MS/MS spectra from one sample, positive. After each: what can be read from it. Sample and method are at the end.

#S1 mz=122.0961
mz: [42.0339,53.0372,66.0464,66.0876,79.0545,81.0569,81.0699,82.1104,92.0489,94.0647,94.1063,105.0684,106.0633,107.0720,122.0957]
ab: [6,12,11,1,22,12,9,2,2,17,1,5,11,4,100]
annotation: ["C2H4N+",null,null,null,"C6H7+",null,"C6H9+",null,"C6H6N+","C6H8N+",null,null,null,"C7H9N+•","C8H12N+ (precursor)"]
Ion formula C8H12N+; adduct and structure open. Likely class: Pyridines and derivatives. A better scan would help confirm this. (p = 0.98). Elutes at 17.0 min.

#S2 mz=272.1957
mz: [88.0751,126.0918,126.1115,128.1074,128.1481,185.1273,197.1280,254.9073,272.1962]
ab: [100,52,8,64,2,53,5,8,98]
annotation: ["C4H10NO+","C7H12NO+",null,"C7H14NO+",null,"C9H17N2O2+","C10H17N2O2+",null,"C13H26N3O3+ (precursor)"]
Likely formula C13H25N3O3 ([M+H]+, ion C13H26N3O3+). A better scan would help confirm this. (p = 0.73). Elutes at 17.1 min.

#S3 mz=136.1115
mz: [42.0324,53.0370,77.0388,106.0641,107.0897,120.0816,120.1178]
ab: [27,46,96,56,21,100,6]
annotation: [null,null,"C6H5+","C7H8N+",null,"C8H10N+",null]
Ion formula C9H14N+; adduct and structure open. A better scan would help confirm this. (p = 0.98). Elutes at 17.0 min.

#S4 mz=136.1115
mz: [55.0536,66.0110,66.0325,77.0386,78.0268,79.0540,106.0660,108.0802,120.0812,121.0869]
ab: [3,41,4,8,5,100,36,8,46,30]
annotation: [null,null,null,"C6H5+",null,"C6H7+",null,"C7H10N+","C8H10N+",null]
Ion formula C9H14N+; adduct and structure open. A better scan would help confirm this. (p = 0.98). Elutes at 17.2 min.

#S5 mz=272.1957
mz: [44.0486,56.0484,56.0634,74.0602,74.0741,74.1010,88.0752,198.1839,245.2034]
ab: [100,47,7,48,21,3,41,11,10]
annotation: ["C2H6N+",null,null,"C3H8NO+",null,null,"C4H10NO+","C12H24NO+",null]
Likely formula C13H25N3O3 ([M+H]+, ion C13H26N3O3+). A better scan would help confirm this. (p = 0.73). Elutes at 17.1 min.

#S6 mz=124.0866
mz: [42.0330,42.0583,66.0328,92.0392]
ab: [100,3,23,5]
annotation: ["C2H4N+",null,"C4H4N+",null]
Likely formula C6H9N3 ([M+H]+, ion C6H10N3+). (p = 0.77). Elutes at 17.1 min.
Possible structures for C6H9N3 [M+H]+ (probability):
- 2-amino-4,6-dimethylpyrimidine, Cc1cc(C)nc(N)n1: 0.33
- 2,5-dimethylpyrimidin-4-amine, Cc1ncc(C)c(N)n1: 0.16
- other: 0.51

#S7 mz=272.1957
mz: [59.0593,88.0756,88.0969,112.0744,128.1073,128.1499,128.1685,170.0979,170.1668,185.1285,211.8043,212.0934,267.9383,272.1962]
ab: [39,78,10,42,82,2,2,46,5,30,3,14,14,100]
annotation: ["C2H7N2+","C4H10NO+",null,null,"C7H14NO+",null,null,null,null,"C9H17N2O2+",null,null,null,"C13H26N3O3+ (precursor)"]
Likely formula C13H25N3O3 ([M+H]+, ion C13H26N3O3+). A better scan would help confirm this. (p = 0.73). Elutes at 17.2 min.

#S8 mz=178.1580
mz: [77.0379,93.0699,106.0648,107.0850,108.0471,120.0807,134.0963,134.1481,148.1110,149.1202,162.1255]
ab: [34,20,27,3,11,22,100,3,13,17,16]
annotation: ["C6H5+","C7H9+","C7H8N+",null,null,"C8H10N+","C9H12N+",null,"C10H14N+","C10H15N+•",null]
Likely formula C12H19N ([M+H]+, ion C12H20N+). (p = 0.85). Elutes at 17.2 min.

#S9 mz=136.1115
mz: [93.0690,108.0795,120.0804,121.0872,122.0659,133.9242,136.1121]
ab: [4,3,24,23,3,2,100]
Ion formula C9H14N+; adduct and structure open. A better scan would help confirm this. Elutes at 17.1 min.

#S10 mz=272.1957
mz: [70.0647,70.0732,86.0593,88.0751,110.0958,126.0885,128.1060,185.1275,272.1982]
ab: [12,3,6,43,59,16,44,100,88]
annotation: ["C4H8N+",null,"C4H8NO+","C4H10NO+","C7H12N+",null,"C7H14NO+","C9H17N2O2+","C13H26N3O3+ (precursor)"]
Likely formula C13H25N3O3 ([M+H]+, ion C13H26N3O3+). A better scan would help confirm this. (p = 0.71). Elutes at 17.1 min.

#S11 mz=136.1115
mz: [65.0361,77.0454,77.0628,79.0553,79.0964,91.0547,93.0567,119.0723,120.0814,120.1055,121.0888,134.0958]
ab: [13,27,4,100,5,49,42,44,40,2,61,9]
annotation: [null,null,null,null,null,"C7H7+","C6H7N+•",null,"C8H10N+",null,"C8H11N+•",null]
Ion formula C9H14N+; adduct and structure open. (p = 1.00). Elutes at 17.0 min.

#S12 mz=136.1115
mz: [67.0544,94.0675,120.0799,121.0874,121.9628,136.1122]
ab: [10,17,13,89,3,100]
Ion formula C9H14N+; adduct and structure open. Elutes at 17.0 min.

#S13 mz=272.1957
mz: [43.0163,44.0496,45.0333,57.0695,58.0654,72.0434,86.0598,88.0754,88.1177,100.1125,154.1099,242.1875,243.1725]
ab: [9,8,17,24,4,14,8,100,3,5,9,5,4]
annotation: [null,"C2H6N+","C2H5O+","C4H9+",null,"C3H6NO+","C4H8NO+","C4H10NO+",null,"C6H14N+",null,null,null]
Tentative composition C13H26N3O3+. A better scan would help confirm this. (p = 0.73). Elutes at 17.0 min.

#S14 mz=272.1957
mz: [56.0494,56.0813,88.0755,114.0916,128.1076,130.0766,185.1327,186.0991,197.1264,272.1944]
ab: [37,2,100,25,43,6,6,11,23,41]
annotation: ["C3H6N+",null,"C4H10NO+","C6H12NO+","C7H14NO+",null,null,null,null,"C13H26N3O3+ (precursor)"]
Likely formula C13H25N3O3 ([M+H]+, ion C13H26N3O3+). A better scan would help confirm this. (p = 0.70). Elutes at 17.2 min.

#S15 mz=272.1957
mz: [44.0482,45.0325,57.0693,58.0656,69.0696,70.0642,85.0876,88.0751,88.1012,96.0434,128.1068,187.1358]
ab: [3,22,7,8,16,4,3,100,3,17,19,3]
annotation: [null,"C2H5O+","C4H9+","C3H8N+","C5H9+",null,null,"C4H10NO+",null,"C5H6NO+","C7H14NO+",null]
Likely formula C13H25N3O3 ([M+H]+, ion C13H26N3O3+). A better scan would help confirm this. (p = 0.72). Elutes at 17.2 min.

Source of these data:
Organism: Aspergillus section Flavi
Mass spectrometer: Agilent Quadrupole Time-of-Flight LC/MS
Material: agar culture plugs
Extract: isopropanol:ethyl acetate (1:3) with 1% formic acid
Time: 7 days
Medium: Czapek yeast agar (CYA)
Data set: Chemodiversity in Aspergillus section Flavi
